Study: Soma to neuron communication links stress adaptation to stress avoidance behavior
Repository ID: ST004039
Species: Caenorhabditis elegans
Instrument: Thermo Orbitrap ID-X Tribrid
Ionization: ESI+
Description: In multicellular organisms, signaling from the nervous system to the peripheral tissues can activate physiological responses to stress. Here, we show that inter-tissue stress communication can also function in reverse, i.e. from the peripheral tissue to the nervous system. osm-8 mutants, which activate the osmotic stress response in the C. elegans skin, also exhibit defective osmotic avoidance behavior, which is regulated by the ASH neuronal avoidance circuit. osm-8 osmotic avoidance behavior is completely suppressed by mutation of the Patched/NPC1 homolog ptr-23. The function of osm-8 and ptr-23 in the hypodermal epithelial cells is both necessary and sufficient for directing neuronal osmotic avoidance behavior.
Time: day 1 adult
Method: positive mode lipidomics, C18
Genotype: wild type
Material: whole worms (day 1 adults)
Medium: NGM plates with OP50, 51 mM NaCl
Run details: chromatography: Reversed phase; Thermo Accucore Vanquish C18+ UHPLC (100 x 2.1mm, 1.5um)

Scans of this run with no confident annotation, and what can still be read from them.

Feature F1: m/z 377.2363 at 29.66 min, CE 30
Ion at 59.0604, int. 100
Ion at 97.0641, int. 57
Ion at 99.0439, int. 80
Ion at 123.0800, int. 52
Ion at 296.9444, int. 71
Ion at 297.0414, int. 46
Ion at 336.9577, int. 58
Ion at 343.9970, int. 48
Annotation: Tentative composition C18H34NO7+. What was isolated is the M+1 isotope of that ion. The spectrum may be mixed.

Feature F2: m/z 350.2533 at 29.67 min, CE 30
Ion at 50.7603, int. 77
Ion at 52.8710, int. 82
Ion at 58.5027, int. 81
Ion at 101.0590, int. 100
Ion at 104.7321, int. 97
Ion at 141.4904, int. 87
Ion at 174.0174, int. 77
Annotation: The ion is C17H36NO6+. This scan alone may not settle the call. Much of the strong signal is not assigned to this ion. The spectrum may be mixed.

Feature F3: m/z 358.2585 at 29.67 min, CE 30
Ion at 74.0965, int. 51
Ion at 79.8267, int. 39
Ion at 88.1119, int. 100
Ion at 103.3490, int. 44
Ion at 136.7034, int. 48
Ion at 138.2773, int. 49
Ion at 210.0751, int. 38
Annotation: The ion is C19H36NO5+. This scan alone may not settle the call. Much of the strong signal is not assigned to this ion. The spectrum may be mixed.

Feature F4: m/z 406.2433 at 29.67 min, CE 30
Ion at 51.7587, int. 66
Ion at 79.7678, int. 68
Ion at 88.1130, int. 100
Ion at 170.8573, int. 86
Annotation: Tentative composition C19H36NO8+. This scan alone may not settle the call. Much of the strong signal is not assigned to this ion.

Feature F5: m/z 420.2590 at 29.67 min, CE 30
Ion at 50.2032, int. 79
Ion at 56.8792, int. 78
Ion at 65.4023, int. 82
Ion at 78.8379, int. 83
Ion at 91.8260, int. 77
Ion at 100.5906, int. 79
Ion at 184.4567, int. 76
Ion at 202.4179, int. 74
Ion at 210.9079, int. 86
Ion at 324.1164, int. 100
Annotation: The ion is C20H38NO8+. This scan alone may not settle the call. Much of the strong signal is not assigned to this ion.

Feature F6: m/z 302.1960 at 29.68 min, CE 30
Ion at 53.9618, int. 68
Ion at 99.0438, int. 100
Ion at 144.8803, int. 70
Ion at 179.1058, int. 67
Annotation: Tentative composition C15H28NO5+. Much of the strong signal is not assigned to this ion.

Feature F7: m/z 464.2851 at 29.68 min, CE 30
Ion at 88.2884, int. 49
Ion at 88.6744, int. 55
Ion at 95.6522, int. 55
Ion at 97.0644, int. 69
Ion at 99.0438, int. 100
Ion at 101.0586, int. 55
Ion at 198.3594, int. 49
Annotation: Tentative composition C22H42NO9+. This ion alone may not settle the call.
Assigned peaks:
97.0644: C6H9O+
99.0438: C5H7O2+
101.0586: C5H9O2+

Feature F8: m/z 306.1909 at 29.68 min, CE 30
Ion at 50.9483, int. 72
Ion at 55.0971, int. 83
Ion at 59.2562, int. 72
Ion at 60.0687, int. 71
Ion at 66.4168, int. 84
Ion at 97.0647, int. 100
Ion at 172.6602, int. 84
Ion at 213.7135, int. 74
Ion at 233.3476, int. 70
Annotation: Tentative composition C14H28NO6+. This scan alone may not settle the call. Much of the strong signal is not assigned to this ion.

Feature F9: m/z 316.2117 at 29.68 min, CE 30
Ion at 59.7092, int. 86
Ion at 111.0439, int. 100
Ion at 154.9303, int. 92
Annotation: Tentative composition C16H30NO5+. This scan alone may not settle the call. Much of the strong signal is not assigned to this ion. The spectrum may be mixed.

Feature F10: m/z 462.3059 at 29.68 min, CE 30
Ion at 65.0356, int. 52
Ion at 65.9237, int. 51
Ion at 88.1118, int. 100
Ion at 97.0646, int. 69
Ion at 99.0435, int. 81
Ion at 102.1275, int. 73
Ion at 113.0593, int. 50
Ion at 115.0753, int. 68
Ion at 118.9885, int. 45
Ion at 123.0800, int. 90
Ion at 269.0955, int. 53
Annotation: Tentative composition C23H44NO8+. This ion alone may not settle the call. The spectrum may be mixed.
Assigned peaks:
88.1118: C5H14N+
97.0646: C6H9O+
99.0435: C5H7O2+
102.1275: C6H16N+
113.0593: C6H9O2+
115.0753: C6H11O2+
123.0800: C8H11O+

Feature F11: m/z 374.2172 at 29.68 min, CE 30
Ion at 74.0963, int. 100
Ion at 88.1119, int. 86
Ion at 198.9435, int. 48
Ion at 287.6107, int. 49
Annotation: Tentative composition C18H32NO7+. This scan alone may not settle the call. The spectrum may be mixed.
Assigned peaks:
74.0963: C4H12N+
88.1119: C5H14N+

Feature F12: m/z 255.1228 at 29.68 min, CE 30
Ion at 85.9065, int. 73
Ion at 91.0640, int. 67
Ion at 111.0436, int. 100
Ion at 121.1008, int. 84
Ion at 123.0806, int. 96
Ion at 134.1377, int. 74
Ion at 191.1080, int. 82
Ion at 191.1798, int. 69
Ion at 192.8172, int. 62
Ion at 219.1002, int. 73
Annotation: Tentative composition C13H19O5+. This scan alone may not settle the call. The spectrum may be mixed.

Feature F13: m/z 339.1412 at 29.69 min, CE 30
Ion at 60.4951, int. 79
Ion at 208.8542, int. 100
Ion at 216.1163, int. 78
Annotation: The ion is C15H24NaO7+. This ion alone may not settle the call. Much of the strong signal is not assigned to this ion. The spectrum may be mixed.

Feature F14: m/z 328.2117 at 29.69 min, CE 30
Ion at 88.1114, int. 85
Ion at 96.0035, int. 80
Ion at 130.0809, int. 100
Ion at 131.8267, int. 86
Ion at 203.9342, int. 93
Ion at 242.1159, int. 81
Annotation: Tentative composition C17H30NO5+. This scan alone may not settle the call. Much of the strong signal is not assigned to this ion. The spectrum may be mixed.

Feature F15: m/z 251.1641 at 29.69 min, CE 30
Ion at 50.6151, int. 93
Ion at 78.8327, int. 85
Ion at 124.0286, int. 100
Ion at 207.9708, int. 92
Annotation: Tentative composition C15H23O3+. This scan alone may not settle the call. Much of the strong signal is not assigned to this ion. The spectrum may be mixed.

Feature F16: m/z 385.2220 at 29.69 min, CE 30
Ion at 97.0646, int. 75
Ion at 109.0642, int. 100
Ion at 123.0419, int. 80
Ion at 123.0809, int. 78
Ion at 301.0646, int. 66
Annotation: Tentative composition C20H33O7+. This ion alone may not settle the call. The spectrum may be mixed.
Assigned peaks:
97.0646: C6H9O+
109.0642: C7H9O+
123.0809: C8H11O+

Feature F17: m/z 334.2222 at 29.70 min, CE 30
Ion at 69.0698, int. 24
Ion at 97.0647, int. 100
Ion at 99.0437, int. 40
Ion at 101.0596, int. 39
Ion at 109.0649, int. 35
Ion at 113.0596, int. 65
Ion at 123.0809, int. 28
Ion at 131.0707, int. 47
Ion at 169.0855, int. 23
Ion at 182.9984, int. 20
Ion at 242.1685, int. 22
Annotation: Ion C16H32NO6+, likely [M+NH4]+ of C16H28O6; structure open. The spectrum may be mixed.
Assigned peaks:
69.0698: C5H9+
97.0647: C6H9O+
99.0437: C5H7O2+
101.0596: C5H9O2+
109.0649: C7H9O+
113.0596: C6H9O2+
123.0809: C8H11O+
131.0707: C6H11O3+
169.0855: C9H13O3+ loss of C7H19NO3

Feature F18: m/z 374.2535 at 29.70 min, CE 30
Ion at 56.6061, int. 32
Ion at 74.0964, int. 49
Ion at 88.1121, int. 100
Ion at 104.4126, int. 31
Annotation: Tentative composition C19H36NO6+. The spectrum may be mixed.
Assigned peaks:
74.0964: C4H12N+
88.1121: C5H14N+

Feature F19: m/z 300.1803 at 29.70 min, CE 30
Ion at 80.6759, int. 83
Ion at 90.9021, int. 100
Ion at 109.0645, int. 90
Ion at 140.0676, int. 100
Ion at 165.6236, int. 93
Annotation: Tentative composition C15H26NO5+. This scan alone may not settle the call. Much of the strong signal is not assigned to this ion.

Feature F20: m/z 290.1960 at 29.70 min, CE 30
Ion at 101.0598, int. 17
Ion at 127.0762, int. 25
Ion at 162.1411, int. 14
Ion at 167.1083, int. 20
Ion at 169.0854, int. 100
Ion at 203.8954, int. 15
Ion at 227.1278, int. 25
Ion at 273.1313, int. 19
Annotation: Tentative composition C14H28NO5+. This scan alone may not settle the call. Much of the strong signal is not assigned to this ion. The spectrum may be mixed.

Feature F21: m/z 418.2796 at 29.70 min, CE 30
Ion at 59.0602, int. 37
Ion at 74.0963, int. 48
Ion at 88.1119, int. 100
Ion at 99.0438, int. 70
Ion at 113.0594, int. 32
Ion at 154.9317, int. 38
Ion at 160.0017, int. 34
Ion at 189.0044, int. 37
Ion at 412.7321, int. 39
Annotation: Tentative composition C21H40NO7+. This scan alone may not settle the call. The spectrum may be mixed.
Assigned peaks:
74.0963: C4H12N+
88.1119: C5H14N+
99.0438: C5H7O2+
113.0594: C6H9O2+

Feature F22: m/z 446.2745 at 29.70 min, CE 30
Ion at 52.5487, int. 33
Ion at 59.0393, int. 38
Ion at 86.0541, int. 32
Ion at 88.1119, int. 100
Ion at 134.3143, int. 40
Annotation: Tentative composition C22H40NO8+. This scan alone may not settle the call. Much of the strong signal is not assigned to this ion. The spectrum may be mixed.

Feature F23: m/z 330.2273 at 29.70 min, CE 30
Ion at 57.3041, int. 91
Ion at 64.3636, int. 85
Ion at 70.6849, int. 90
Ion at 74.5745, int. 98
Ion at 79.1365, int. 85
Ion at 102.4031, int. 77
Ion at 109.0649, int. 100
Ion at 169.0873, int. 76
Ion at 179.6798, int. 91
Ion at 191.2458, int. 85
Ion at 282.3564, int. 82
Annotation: The ion is C17H32NO5+. Much of the strong signal is not assigned to this ion. The spectrum may be mixed.

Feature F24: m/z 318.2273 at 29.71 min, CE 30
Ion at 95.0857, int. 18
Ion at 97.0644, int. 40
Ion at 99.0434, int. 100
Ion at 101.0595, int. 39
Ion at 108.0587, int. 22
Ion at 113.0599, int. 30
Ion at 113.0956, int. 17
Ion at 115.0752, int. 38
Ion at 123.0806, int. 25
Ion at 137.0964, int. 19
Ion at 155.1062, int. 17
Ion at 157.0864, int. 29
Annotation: Tentative composition C16H32NO5+. The spectrum may be mixed.
Assigned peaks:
95.0857: C7H11+
97.0644: C6H9O+
99.0434: C5H7O2+
101.0595: C5H9O2+
113.0599: C6H9O2+
113.0956: C7H13O+
115.0752: C6H11O2+
123.0806: C8H11O+ loss of C8H21NO4
137.0964: C9H13O+ loss of C7H19NO4
155.1062: C9H15O2+ loss of C7H17NO3
157.0864: C8H13O3+ loss of C8H19NO2

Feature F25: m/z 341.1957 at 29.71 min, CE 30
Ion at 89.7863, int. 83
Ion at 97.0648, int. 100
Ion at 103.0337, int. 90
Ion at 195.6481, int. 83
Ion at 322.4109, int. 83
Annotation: Tentative composition C18H29O6+. This scan alone may not settle the call. Much of the strong signal is not assigned to this ion. The spectrum may be mixed.
